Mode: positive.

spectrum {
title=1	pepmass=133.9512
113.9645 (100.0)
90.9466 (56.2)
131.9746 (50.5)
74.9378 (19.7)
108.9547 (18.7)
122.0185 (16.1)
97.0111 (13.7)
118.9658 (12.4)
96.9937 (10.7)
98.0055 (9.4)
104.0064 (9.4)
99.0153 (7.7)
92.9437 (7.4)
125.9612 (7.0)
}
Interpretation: Likely inorganic or metal-containing ion. RT = 15.0 min

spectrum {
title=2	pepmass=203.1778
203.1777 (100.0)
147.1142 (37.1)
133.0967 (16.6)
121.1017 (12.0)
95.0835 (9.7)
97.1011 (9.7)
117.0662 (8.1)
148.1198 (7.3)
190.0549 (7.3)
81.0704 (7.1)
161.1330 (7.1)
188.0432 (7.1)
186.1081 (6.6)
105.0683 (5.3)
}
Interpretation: Composition C15H23+; not identified further. RT = 3.5 min

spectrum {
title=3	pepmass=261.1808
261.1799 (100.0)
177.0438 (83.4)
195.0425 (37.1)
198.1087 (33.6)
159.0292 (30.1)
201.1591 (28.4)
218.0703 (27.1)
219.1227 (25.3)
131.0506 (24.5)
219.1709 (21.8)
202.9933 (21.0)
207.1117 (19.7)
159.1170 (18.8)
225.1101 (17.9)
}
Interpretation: Precursor loses C2H2O to 219.1709, C2H4O2 to 201.1591. No confident formula. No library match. RT = 4.3 min

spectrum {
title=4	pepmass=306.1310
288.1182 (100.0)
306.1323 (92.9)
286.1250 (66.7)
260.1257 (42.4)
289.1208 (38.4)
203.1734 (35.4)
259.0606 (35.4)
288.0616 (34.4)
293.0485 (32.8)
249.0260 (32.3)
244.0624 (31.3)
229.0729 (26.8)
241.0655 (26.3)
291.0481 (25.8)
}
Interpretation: Precursor loses HF to 286.1250, CH2O2 to 260.1257. No confident formula. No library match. RT = 3.1 min

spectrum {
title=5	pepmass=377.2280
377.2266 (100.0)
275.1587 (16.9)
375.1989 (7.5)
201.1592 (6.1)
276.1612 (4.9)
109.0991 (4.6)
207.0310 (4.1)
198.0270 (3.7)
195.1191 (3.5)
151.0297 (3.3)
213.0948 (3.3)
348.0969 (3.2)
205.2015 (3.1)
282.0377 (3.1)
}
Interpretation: Tentative composition C20H34NaO5+. RT = 5.1 min

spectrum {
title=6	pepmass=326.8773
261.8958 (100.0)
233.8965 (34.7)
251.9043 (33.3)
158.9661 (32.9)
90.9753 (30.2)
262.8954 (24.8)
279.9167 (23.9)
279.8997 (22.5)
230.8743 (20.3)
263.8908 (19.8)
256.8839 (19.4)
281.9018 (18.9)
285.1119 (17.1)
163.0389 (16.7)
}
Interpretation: Likely inorganic or metal-containing ion. RT = 12.8 min

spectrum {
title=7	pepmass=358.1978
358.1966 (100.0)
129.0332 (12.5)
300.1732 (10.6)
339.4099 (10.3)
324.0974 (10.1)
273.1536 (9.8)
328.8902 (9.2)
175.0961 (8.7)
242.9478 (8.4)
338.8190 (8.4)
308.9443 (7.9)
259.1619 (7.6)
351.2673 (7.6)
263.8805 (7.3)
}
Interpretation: Composition C19H29NNaO4+; not identified further. This ion alone may not settle the call. RT = 8.3 min

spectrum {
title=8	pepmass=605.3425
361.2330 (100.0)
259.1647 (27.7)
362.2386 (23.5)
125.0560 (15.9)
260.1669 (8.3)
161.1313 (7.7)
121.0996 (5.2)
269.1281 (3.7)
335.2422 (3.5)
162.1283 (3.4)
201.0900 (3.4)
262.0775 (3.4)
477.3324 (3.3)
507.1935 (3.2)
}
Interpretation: By mass alone: 161.1313 C12H17+, 121.0996 C9H13+. No confident formula. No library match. RT = 6.7 min

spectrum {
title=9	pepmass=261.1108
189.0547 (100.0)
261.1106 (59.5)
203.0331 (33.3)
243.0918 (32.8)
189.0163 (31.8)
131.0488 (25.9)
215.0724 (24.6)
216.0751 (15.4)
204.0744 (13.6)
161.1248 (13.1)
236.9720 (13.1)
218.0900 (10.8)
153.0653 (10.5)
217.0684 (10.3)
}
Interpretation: Tentative composition C15H17O4+. This ion alone may not settle the call. RT = 3.1 min

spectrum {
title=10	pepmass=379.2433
379.2433 (100.0) = C20H36NaO5+ precursor
277.1775 (46.1) = C17H25O3+ (loss of C3H11NaO2)
377.2253 (7.0)
278.1730 (6.2)
274.0057 (4.8)
277.1480 (4.6)
345.1579 (4.3)
355.1516 (4.2)
357.1624 (4.1)
135.1146 (3.9)
377.1102 (3.6)
258.0903 (3.3)
257.0759 (3.1)
236.9149 (3.0)
}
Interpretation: Tentative composition C20H36NaO5+. RT = 4.1 min.
Candidates for C20H36O5 [M+Na]+, with the chance of each: PGF1alpha (LMFA03010137), CCCCCC(O)C=CC1C(O)CC(O)C1CCCCCCC(=O)O (0.13) | none of these (0.87)

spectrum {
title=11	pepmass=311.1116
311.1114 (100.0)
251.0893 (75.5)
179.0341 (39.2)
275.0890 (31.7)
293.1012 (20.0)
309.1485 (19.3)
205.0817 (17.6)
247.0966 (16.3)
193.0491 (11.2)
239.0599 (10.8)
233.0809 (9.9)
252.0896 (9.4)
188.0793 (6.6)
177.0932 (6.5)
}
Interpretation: Precursor loses H2O to 293.1012, 2 H2O to 275.0890, C2H4O2 to 251.0893, CH2O2 + H2O to 247.0966. No confident formula. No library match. RT = 2.7 min

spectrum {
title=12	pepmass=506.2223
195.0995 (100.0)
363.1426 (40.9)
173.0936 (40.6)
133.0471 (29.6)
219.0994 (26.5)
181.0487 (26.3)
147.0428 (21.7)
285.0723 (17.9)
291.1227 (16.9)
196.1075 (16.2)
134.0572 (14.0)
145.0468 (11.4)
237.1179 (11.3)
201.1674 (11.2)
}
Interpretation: No confident formula. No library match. RT = 2.7 min

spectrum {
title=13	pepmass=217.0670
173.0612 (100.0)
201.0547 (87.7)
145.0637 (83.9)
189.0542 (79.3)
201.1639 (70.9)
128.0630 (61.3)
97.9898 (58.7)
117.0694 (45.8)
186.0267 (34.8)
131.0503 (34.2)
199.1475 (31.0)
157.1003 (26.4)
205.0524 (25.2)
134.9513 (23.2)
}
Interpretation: By mass alone: 157.1003 C12H13+, 117.0694 C9H9+. No confident formula. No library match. RT = 3.1 min

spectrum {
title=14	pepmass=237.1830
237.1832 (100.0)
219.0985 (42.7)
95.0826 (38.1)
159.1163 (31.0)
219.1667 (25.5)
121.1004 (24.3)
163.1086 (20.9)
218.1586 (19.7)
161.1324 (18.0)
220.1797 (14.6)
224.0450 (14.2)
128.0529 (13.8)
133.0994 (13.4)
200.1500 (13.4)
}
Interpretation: Tentative composition C15H25O2+. Some main peaks are unassigned, so the spectrum may be mixed. RT = 3.1 min

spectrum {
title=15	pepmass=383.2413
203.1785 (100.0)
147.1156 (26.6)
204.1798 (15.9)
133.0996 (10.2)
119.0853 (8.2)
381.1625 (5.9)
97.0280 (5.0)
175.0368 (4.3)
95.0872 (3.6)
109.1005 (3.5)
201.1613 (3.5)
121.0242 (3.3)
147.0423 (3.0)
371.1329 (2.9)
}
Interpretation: Precursor loses C6H12O6 to 203.1785. By mass alone: 147.1156 C11H15+, 133.0996 C10H13+, 97.0280 C5H5O2+. No confident formula. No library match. RT = 2.6 min

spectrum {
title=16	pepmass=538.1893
272.1264 (100.0) = C16H18NO3+
290.1359 (40.4) = C16H20NO4+
273.1292 (18.8)
230.1146 (8.5) = C14H16NO2+
213.0878 (7.4)
538.1902 (7.4) = C25H32NO12+ precursor
202.0842 (7.0) = C12H12NO2+
274.1291 (4.4)
291.1349 (4.2) = C20H19O2+
244.1250 (3.7)
214.0871 (3.4)
245.0763 (3.2)
375.1470 (2.9)
197.0639 (2.6)
}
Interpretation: Tentative composition C25H32NO12+. RT = 3.2 min

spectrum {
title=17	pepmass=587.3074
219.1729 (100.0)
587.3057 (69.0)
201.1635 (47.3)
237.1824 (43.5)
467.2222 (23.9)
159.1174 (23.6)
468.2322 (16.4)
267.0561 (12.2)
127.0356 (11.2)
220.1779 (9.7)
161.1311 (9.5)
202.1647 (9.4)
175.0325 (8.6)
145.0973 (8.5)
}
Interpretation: By mass alone: 161.1311 C12H17+. No confident formula. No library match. RT = 3.8 min

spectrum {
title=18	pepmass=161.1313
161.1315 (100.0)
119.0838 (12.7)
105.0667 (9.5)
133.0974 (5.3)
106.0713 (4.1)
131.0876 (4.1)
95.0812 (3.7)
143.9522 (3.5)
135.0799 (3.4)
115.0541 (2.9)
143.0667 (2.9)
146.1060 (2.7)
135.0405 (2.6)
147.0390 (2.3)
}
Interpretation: Tentative composition C12H17+. RT = 3.0 min

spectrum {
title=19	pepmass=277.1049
277.1062 (100.0) = C15H17O5+ precursor
191.0322 (27.2) = C10H7O4+ (loss of C5H10O)
265.0834 (25.3)
205.0486 (11.4) = C11H9O4+ (loss of C4H8O)
206.0544 (10.1)
160.0504 (7.5) = C10H8O2+•
177.0535 (5.0) = C10H9O3+ (loss of C5H8O2)
207.0618 (4.0)
237.0249 (3.6)
161.0570 (2.6)
85.0281 (2.5) = C4H5O2+ (loss of C11H12O3)
256.0768 (2.5)
175.0353 (2.2)
192.0378 (2.0)
}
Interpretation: Tentative composition C15H17O5+. This ion alone may not settle the call. RT = 2.8 min

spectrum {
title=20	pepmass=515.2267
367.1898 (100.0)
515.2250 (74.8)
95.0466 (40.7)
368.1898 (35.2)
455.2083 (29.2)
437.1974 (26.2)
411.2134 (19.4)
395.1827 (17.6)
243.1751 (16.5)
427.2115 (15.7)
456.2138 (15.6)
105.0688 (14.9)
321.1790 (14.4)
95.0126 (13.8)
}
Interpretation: By mass alone: 105.0688 C8H9+. No confident formula. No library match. RT = 5.3 min

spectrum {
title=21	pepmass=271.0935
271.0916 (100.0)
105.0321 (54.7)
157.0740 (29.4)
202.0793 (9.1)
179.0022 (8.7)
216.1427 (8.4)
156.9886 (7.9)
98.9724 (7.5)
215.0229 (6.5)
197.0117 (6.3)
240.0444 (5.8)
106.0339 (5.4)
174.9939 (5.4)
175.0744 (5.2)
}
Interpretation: Tentative composition C14H16NaO4+. This ion alone may not settle the call. RT = 3.7 min

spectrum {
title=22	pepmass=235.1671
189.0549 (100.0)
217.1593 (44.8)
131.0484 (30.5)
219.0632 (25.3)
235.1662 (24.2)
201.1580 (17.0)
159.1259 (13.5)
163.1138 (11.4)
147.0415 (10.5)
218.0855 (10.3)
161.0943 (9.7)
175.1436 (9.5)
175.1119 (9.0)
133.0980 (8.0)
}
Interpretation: Tentative composition C15H23O2+. This scan alone may not settle the call. Some main peaks are unassigned, so the spectrum may be mixed. RT = 2.7 min

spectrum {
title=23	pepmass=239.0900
221.0797 (100.0) = C12H13O4+ (loss of H2O)
190.0605 (26.0) = C11H10O3+•
206.0553 (15.5) = C11H10O4+•
239.0918 (13.0) = C12H15O5+ precursor
222.0850 (12.6)
193.0850 (9.9) = C11H13O3+ (loss of CH2O2)
221.1901 (8.9)
161.0567 (8.0)
177.0595 (7.2)
163.0387 (7.0)
178.0591 (6.4)
164.1390 (5.7)
151.1002 (5.3)
135.8704 (5.1)
}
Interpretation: C12H15O5+; most likely C12H14O5 as [M+H]+. No structure assigned. RT = 3.3 min.
Candidates for C12H14O5 [M+H]+, with the chance of each: 3,4,5-Trimethoxycinnamic acid, COc1cc(C=CC(=O)O)cc(OC)c1OC (0.07) | 2, 3, 4-Trimethoxycinnamate, COc1ccc(C=CC(=O)O)c(OC)c1OC (0.05) | none of these (0.88)

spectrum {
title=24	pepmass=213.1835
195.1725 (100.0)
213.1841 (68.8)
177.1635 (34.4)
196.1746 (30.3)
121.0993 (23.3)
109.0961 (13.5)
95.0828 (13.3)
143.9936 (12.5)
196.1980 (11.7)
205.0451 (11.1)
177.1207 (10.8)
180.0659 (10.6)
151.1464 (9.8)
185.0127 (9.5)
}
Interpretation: Composition C13H25O2+; not identified further. RT = 4.0 min

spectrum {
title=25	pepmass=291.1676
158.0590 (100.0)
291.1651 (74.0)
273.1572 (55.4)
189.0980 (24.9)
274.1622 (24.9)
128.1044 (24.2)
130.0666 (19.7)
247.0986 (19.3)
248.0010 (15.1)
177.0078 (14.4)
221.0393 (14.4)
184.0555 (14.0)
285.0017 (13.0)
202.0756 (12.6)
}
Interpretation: Precursor loses H2O to 273.1572. Formula candidates: C16H23N2O3+, score 0.54. Top candidate: [M+H]+ of C16H22N2O3. If C16H23N2O3+: peaks explained: 273.1572 C16H21N2O2+, 158.0590 C10H8NO+. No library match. RT = 3.1 min

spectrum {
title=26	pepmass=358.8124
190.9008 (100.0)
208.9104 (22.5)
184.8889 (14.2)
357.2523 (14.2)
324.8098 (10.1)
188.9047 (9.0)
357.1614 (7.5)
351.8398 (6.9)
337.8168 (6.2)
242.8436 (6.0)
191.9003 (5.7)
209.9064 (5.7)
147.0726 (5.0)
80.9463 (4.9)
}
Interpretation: Likely inorganic or metal-containing ion. RT = 13.2 min

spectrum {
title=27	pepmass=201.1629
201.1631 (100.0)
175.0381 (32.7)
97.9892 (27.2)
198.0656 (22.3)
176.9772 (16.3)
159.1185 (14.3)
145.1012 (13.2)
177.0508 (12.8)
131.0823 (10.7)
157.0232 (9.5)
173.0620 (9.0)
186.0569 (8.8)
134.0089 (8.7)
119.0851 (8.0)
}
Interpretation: Tentative composition C15H21+. This ion alone may not settle the call. RT = 3.9 min

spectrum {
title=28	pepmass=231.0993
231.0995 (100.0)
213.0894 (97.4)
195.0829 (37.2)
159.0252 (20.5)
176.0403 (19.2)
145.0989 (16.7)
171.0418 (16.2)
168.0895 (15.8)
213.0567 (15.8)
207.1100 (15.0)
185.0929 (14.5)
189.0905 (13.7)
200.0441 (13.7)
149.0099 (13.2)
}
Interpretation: Tentative composition C14H15O3+. RT = 5.3 min

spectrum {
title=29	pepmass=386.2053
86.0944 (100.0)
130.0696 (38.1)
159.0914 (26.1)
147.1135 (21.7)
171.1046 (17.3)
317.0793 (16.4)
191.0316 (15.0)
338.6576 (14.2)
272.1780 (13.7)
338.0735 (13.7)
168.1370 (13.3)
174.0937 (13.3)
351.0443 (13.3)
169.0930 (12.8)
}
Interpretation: By mass alone: 168.1370 C10H18NO+. No confident formula. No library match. RT = 4.5 min

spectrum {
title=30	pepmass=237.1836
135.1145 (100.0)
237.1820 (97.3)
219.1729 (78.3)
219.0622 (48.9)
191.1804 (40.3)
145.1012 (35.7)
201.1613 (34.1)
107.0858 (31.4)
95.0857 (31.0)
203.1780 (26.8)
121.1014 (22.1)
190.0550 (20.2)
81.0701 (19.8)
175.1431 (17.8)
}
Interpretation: Composition C15H25O2+; not identified further. RT = 2.6 min

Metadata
Species: Citrus sinensis
MS platform: maXis 4G
Preparation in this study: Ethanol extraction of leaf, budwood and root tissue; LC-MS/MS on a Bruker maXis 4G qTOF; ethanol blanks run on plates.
Disease rating: 3
Extract: ethanol
Health: Sick
Strain: Parson Brown scion
Material: Budwood
Genotype: rootstock Sour Orange
Setting: orchard grove
Project: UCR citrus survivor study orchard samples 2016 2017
